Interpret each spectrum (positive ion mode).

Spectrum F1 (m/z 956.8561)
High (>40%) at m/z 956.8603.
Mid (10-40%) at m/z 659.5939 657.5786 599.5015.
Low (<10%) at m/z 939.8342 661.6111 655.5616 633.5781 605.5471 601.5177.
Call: Ion formula C61H114NO6+; adduct and structure open. This scan alone may not settle the call. Retention time: 10.9 min.

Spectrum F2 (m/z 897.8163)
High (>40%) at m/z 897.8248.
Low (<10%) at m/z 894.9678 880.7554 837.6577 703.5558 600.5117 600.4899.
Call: Tentative composition C57H110NaO5+. This ion alone may not settle the call. Retention time: 11.5 min.

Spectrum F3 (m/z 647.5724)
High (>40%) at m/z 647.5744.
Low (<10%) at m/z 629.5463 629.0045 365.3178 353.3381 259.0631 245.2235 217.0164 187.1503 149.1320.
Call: By mass alone: 149.1320 C11H17+. Retention time: 11.3 min.

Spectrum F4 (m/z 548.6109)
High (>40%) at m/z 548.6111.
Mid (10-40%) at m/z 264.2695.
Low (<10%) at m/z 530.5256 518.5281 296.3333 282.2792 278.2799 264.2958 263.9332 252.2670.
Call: Tentative formulas, best first: C38H78N+, score 0.29. Retention time: 7.4 min.

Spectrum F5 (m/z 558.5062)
High (>40%) at m/z 523.4756 [C33H63O4+ (H2O + NH3 lost)].
Mid (10-40%) at m/z 558.5066 [precursor] 541.4539 313.2742 [C19H37O3+] 285.2523 285.2402.
Low (<10%) at m/z 264.2697 211.2077 57.0353.
Call: Likely formula C33H64O5 ([M+NH4]+, ion C33H68NO5+). This scan alone may not settle the call. Confidence 0.71. Retention time: 7.3 min.

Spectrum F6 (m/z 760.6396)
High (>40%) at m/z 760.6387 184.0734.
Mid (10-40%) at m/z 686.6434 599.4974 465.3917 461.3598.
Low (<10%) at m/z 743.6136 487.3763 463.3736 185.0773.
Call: Losses from the precursor: NH3 to 743.6136, C2H2O3 to 686.6434. Retention time: 9.1 min.

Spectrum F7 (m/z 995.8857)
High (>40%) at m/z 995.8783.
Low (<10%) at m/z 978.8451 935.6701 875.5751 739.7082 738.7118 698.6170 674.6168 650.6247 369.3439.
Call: Tentative composition C64H116NO6+. What was isolated is the M+1 isotope of that ion. Retention time: 10.9 min.

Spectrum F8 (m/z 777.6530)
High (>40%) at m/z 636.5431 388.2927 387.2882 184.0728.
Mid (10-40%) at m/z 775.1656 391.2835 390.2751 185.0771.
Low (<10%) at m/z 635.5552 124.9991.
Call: A weak lead: PC O-36:0, C44H90NO7P, [M+H]+. What was isolated is the M+1 isotope of that ion. Confidence 0.51. Retention time: 6.8 min.

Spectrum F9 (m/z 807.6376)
High (>40%) at m/z 807.6419 [precursor].
Mid (10-40%) at m/z 184.0749 [C5H15NO4P+].
Low (<10%) at m/z 805.1208 805.0508 789.6540 624.5955 624.5711 [C42H74NO2+] 624.4937 601.5118 578.5454.
Call: Tentative composition C47H88N2O6P+. Confidence 0.52. Retention time: 9.6 min.

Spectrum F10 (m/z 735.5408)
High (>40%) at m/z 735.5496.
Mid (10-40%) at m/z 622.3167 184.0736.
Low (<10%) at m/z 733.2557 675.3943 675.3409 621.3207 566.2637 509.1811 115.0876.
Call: Likely the lipid SM 37:6;O2 (C42H75N2O6P, [M+H]+). Retention time: 4.7 min.

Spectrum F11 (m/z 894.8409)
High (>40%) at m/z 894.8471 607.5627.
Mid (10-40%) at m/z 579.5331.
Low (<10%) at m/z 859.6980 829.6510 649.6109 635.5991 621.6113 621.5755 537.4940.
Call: Ion formula C56H112NO6+; adduct and structure open. This scan alone may not settle the call. Retention time: 11.2 min.

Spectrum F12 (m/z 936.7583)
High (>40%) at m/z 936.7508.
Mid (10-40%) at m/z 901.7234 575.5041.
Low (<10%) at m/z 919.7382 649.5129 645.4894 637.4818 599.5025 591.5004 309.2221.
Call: Losses from the precursor: NH3 to 919.7382, H2O + NH3 to 901.7234. Retention time: 9.1 min.

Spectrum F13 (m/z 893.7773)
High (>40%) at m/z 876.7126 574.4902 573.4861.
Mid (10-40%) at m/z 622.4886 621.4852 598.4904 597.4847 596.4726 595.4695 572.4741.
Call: Tentative composition C55H105O8+. This ion alone may not settle the call. Retention time: 9.8 min.

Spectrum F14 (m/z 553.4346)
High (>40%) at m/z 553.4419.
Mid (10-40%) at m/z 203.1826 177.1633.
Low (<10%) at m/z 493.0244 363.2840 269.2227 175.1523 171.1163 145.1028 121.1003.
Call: No confident match or formula. Retention time: 8.7 min.

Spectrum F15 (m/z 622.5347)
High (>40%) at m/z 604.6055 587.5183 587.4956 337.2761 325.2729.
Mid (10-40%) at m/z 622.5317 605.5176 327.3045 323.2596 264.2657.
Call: Tentative composition C38H72NO5+. Retention time: 7.4 min.

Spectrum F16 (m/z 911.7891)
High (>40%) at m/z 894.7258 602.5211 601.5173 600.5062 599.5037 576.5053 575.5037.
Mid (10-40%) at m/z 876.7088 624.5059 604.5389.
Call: Tentative composition C58H104NO6+. What was isolated is the M+1 isotope of that ion. Retention time: 9.6 min.

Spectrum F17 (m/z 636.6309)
High (>40%) at m/z 618.6215 [C41H80NO2+ (H2O lost)] 264.2667.
Mid (10-40%) at m/z 618.5963 250.2521 [C17H32N+].
Low (<10%) at m/z 600.6205.
Call: A weak lead: Cer 41:1;O2, C41H81NO3, [M+H]+. Confidence 0.64. Retention time: 8.1 min.

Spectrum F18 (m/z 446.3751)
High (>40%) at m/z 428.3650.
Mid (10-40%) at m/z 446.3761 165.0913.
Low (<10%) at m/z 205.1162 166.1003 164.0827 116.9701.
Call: Losses from the precursor: H2O to 428.3650. Tentative formulas, best first: C27H48N3O2+, score 0.24; C25H53NO3P+, score 0.17. Retention time: 3.6 min.

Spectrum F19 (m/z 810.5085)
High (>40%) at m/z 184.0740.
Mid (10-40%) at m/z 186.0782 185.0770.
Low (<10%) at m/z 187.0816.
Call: Tentative composition C45H74NNaO8P+. Class: Glycerophospholipids. Confidence 0.67. Retention time: 6.1 min.

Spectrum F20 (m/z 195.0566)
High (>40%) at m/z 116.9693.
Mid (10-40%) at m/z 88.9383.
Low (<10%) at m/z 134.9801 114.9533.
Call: Reads as inorganic or metal-containing ion. Confidence 0.80. Retention time: 7.8 min.

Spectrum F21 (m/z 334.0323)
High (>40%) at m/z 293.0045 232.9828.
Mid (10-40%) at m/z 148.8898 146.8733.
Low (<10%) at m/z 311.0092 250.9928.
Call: Reads as inorganic or metal-containing ion. Confidence 0.80. Retention time: 13.5 min.

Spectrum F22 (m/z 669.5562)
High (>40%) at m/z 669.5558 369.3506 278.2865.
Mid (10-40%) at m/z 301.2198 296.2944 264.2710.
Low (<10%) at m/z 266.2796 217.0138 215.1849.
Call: Tentative composition C45H74NaO2+. This scan alone may not settle the call. Retention time: 9.0 min.

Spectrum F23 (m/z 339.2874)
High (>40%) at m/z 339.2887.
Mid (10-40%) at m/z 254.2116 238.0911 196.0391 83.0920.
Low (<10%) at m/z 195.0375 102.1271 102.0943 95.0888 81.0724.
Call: Tentative composition C21H39O3+. This scan alone may not settle the call. Retention time: 10.5 min.

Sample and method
Sample origin: Homo sapiens
Material: plasma
Method: QTOF positive mode
Study: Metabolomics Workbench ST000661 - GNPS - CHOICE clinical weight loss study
